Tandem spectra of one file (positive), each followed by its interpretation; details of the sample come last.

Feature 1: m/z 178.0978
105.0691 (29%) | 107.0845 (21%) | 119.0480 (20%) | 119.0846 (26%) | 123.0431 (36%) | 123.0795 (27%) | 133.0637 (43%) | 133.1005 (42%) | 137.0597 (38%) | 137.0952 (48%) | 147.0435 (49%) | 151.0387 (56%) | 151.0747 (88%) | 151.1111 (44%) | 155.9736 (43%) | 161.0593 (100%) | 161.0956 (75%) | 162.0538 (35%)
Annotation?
Low-mass fragments fit 151.0747 C9H11O2+, 137.0952 C9H13O+, 137.0597 C8H9O2+, 133.1005 C10H13+, 123.0795 C8H11O+, 123.0431 C7H7O2+, 119.0846 C9H11+, 105.0691 C8H9+. Elutes at 57 s.

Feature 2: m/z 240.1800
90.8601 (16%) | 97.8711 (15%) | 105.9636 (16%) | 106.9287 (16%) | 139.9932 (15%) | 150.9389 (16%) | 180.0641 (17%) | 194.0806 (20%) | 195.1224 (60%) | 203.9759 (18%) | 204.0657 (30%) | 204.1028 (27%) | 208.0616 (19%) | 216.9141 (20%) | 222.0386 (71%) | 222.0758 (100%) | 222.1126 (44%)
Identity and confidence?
Ion formula C10H26NO5+; adduct and structure open. This scan alone may not settle the call. Elutes at 71 s.

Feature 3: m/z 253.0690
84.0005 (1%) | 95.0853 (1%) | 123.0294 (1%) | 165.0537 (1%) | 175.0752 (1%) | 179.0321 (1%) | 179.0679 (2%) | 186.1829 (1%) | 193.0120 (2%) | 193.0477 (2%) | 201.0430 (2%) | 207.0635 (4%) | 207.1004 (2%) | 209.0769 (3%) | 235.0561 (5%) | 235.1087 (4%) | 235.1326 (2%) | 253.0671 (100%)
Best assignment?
Mass differences fit CH2O2 to 207.0635, C2H4O2 to 193.0477, C2H2O3 to 179.0679. Low-mass fragments fit 95.0853 C7H11+. Elutes at 69 s.

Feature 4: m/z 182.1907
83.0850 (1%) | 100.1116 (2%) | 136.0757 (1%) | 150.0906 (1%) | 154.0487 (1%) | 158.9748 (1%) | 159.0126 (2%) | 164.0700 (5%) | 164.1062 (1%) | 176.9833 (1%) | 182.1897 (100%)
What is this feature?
Ion formula probably C12H24N+. Elutes at 57 s.

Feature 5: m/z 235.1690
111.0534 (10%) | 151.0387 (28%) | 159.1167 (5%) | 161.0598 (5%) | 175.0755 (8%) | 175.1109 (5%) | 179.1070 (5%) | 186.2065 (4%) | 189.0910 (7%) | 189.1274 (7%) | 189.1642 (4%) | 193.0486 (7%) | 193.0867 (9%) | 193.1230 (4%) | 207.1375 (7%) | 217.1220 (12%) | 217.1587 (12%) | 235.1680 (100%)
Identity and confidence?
Mass differences fit H2O to 217.1587, C2H4 to 207.1375, C2H6O to 189.1274, C4H8 to 179.1070. Low-mass fragments fit 159.1167 C12H15+. Elutes at 26 s.

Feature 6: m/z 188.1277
72.0809 (1%) | 100.0752 (7%) (C5H10NO+ (loss of C4H8O2)) | 128.0706 (1%) | 142.1221 (40%) (C8H16NO+ (loss of CH2O2)) | 143.0699 (1%) | 164.9971 (2%) | 165.0125 (2%) | 168.0565 (3%) | 170.0801 (2%) | 188.1271 (100%) (precursor)
What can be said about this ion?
Ion formula C9H18NO3+; adduct and structure open. This scan alone may not settle the call. Confidence 0.95. Elutes at 50 s.

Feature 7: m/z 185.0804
85.0283 (8%) (C4H5O2+ (loss of C5H8O2)) | 93.0692 (11%) (C7H9+ (loss of C2H4O4)) | 95.0484 (12%) (C6H7O+ (loss of C3H6O3)) | 95.0848 (10%) (C7H11+ (loss of C2H2O4)) | 97.0641 (16%) (C6H9O+ (loss of C3H4O3)) | 111.0432 (20%) (C6H7O2+ (loss of C3H6O2)) | 121.0637 (13%) (C8H9O+ (loss of CH2O2 + H2O)) | 125.0221 (20%) (C6H5O3+ (loss of C3H8O)) | 125.0592 (30%) (C7H9O2+ (loss of C2H4O2)) | 129.0691 (15%) | 139.0380 (14%) (C7H7O3+ (loss of C2H6O)) | 139.0749 (56%) (C8H11O2+ (loss of CH2O2)) | 149.0579 (12%) | 157.0659 (24%) | 157.1001 (20%) | 167.0329 (15%) | 167.0698 (45%) (C9H11O3+ (loss of H2O)) | 185.0796 (100%) (precursor)
Best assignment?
Likely formula C9H12O4 ([M+H]+, ion C9H13O4+). Confidence 0.83. Elutes at 87 s.

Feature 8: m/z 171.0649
89.0704 (19%) | 107.0481 (6%) (C7H7O+ (loss of CH2O2 + H2O)) | 109.0644 (6%) (C7H9O+ (loss of CH2O3)) | 111.0431 (60%) (C6H7O2+ (loss of C2H4O2)) | 111.0793 (8%) | 125.0593 (16%) (C7H9O2+ (loss of CH2O2)) | 125.0950 (12%) | 129.0538 (7%) (C6H9O3+ (loss of C2H2O)) | 135.0429 (8%) (C8H7O2+ (loss of 2 H2O)) | 139.0383 (8%) (C7H7O3+ (loss of CH4O)) | 143.0844 (15%) | 147.9440 (8%) | 147.9677 (9%) | 153.0177 (6%) | 153.0534 (30%) (C8H9O3+ (loss of H2O)) | 153.0895 (15%) | 156.0918 (9%) | 171.0637 (100%) (precursor)
What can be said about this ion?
Likely formula C8H10O4 ([M+H]+, ion C8H11O4+). Confidence 0.84. Elutes at 72 s.

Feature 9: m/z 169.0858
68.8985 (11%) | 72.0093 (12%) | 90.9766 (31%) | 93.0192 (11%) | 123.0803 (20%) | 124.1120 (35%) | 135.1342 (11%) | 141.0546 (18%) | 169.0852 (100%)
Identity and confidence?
Ion formula C9H13O3+; adduct and structure open. This scan alone may not settle the call. Elutes at 34 s.

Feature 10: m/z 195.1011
89.0591 (3%) | 121.0638 (1%) (C8H9O+ (loss of C3H6O2)) | 133.0850 (1%) | 135.0798 (6%) (C9H11O+ (loss of C2H4O2)) | 135.1155 (1%) | 136.0862 (1%) | 138.0649 (1%) | 149.0593 (2%) (C9H9O2+ (loss of C2H6O)) | 149.0952 (3%) (C10H13O+ (loss of CH2O2)) | 153.0532 (1%) (C8H9O3+ (loss of C3H6)) | 153.0646 (2%) | 153.0899 (1%) (C9H13O2+ (loss of C2H2O)) | 167.0321 (1%) | 167.0705 (2%) (C9H11O3+ (loss of C2H4)) | 177.0532 (3%) | 177.0899 (3%) (C11H13O2+ (loss of H2O)) | 177.1266 (2%) | 195.1004 (100%) (precursor)
What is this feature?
Likely formula C11H14O3 ([M+H]+, ion C11H15O3+). Confidence 0.80. Elutes at 52 s.

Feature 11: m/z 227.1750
100.1115 (66%) (C6H14N+ (loss of C6H9NO2)) | 116.0703 (2%) | 117.1383 (2%) | 167.0692 (2%) | 181.0482 (2%) | 181.0849 (2%) | 201.0431 (2%) | 209.0782 (2%) | 209.1643 (44%) (C12H21N2O+ (loss of H2O)) | 227.1747 (100%) (precursor)
Which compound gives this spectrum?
Likely formula C12H22N2O2 ([M+H]+, ion C12H23N2O2+). Confidence 0.82. Elutes at 91 s.
Chance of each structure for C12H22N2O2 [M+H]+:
0.37 1,8-diazacyclotetradecane-2,7-dione, O=C1CCCCC(=O)NCCCCCCN1
0.63 none of these

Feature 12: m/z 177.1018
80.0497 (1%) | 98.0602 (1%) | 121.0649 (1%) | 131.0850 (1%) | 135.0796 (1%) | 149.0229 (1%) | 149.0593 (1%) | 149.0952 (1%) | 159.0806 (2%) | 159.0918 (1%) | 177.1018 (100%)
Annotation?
Ion formula probably C10H13N2O+. Elutes at 50 s.

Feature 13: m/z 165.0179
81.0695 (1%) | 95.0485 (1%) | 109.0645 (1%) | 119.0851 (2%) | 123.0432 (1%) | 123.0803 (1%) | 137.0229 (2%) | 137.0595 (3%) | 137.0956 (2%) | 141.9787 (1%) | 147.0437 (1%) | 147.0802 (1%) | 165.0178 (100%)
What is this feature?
Ion formula probably C8H5O4+. Possibly formed in the source. Elutes at 99 s.

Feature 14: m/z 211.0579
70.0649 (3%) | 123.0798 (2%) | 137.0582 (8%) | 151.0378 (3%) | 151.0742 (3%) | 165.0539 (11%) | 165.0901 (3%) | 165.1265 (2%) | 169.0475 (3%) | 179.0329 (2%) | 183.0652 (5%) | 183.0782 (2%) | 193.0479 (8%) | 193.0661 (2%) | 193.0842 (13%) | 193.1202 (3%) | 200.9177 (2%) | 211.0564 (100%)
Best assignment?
Mass differences fit H2O to 193.0479, C2H2O to 169.0475, C2H4O2 to 151.0378, C2H2O3 to 137.0582. Low-mass fragments fit 123.0798 C8H11O+. Elutes at 74 s.

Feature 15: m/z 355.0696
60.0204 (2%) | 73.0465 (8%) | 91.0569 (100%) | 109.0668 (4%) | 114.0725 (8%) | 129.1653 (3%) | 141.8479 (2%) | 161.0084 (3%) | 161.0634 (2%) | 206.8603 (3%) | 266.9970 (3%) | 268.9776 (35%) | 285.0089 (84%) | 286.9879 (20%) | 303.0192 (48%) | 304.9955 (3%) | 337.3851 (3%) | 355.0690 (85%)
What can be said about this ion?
Likely siloxane background ion. This scan alone may not settle the call. Confidence 0.93. Elutes at 29 s.

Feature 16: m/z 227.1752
100.1115 (66%) (C6H14N+ (loss of C6H9NO2)) | 117.1380 (2%) | 209.1641 (41%) (C12H21N2O+ (loss of H2O)) | 227.1747 (100%) (precursor)
Annotation?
Likely formula C12H22N2O2 ([M+H]+, ion C12H23N2O2+). Confidence 0.84. Elutes at 27 s.
Chance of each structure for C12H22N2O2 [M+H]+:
0.38 1,8-diazacyclotetradecane-2,7-dione, O=C1CCCCC(=O)NCCCCCCN1
0.62 none of these

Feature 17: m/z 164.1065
136.0751 (1%) (C8H10NO+ (loss of C2H4)) | 140.0616 (1%) | 146.0953 (1%) (C10H12N+ (loss of H2O)) | 164.1062 (100%) (precursor)
Best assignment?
Ion formula C10H14NO+; adduct and structure open. Confidence 0.99. Elutes at 59 s.

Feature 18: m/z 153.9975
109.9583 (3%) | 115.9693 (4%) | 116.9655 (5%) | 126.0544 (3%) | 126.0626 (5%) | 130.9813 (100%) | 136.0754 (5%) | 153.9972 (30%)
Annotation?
Likely inorganic or metal-containing ion. Confidence 0.80. Elutes at 47 s.

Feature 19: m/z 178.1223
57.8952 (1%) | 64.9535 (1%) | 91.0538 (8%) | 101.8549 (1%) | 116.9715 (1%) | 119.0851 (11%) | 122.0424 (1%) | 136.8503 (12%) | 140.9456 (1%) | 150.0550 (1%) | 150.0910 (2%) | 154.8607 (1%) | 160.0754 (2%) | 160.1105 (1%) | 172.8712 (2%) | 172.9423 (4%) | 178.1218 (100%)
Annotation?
Likely formula C11H15NO ([M+H]+, ion C11H16NO+). Elutes at 44 s.

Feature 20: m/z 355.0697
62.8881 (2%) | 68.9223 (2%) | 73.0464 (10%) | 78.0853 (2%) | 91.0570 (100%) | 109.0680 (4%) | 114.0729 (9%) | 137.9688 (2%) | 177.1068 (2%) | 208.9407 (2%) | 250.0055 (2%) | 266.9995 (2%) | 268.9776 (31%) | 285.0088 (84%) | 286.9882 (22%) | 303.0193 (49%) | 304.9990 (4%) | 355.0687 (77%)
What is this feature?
Likely siloxane background ion. Confidence 0.95. Elutes at 3 s.

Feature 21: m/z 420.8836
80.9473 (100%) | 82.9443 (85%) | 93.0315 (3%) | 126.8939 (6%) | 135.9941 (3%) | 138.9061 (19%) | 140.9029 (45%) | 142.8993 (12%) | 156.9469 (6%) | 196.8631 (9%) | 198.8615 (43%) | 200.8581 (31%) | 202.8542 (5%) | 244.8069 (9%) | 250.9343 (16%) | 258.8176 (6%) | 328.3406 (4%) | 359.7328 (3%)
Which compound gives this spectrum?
Likely inorganic or metal-containing ion. Confidence 0.80. Elutes at 35 s.

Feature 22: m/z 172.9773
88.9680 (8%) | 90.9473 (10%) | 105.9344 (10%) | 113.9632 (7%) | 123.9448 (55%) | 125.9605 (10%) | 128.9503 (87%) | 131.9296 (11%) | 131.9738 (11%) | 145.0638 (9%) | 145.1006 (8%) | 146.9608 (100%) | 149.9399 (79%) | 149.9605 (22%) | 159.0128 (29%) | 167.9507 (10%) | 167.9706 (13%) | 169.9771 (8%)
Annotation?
Likely inorganic or metal-containing ion. Confidence 0.80. Elutes at 46 s.

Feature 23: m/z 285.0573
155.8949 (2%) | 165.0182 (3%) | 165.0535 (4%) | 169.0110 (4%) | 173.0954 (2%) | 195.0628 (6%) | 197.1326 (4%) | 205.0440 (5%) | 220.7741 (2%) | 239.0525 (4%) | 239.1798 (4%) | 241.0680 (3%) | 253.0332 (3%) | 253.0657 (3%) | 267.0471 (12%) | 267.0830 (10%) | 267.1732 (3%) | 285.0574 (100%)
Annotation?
[M+H]+ of C16H12O3S, probably COC1=Cc2ccccc2C(=CC(=O)O)c2ccsc21. Elutes at 88 s.

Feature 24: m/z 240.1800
70.0652 (3%) | 89.0594 (24%) (C4H9O2+ (loss of C6H17NO3)) | 96.9541 (3%) | 107.0694 (5%) (C4H11O3+ (loss of C6H15NO2)) | 133.0854 (30%) | 136.0753 (3%) | 151.0964 (10%) (C6H15O4+ (loss of C4H11NO)) | 166.0862 (3%) | 177.1115 (7%) (C8H17O4+ (loss of C2H9NO)) | 180.1013 (4%) | 181.0848 (5%) | 194.0816 (5%) | 195.1222 (100%) (C8H19O5+ (loss of C2H7N)) | 208.0957 (4%) | 222.0396 (8%) | 222.0753 (13%) | 222.1119 (14%) | 222.1483 (7%)
Annotation?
[M+NH4]+ of C10H22O5; best candidate, uncertain: 3,6,9,12-Tetraoxatetradecan-1-ol, CCOCCOCCOCCOCCO. Confidence 0.60. Elutes at 98 s.
Chance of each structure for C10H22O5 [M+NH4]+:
0.60 3,6,9,12-Tetraoxatetradecan-1-ol, CCOCCOCCOCCOCCO
0.40 none of these

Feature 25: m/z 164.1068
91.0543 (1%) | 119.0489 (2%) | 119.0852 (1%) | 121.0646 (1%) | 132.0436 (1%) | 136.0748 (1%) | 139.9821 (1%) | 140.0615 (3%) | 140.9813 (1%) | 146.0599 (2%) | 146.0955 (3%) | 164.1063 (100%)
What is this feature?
Likely formula C10H13NO ([M+H]+, ion C10H14NO+). Elutes at 96 s.

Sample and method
Source given for the study: environmental samples
Acquired on: LTQ Orbitrap Elite
This injection: latitude and longitude as deposited: 32.63 N, 117.14 W; setting: coastal air; material: aerosol; method: LC-MS/MS positive mode, LTQ Orbitrap Elite
Project: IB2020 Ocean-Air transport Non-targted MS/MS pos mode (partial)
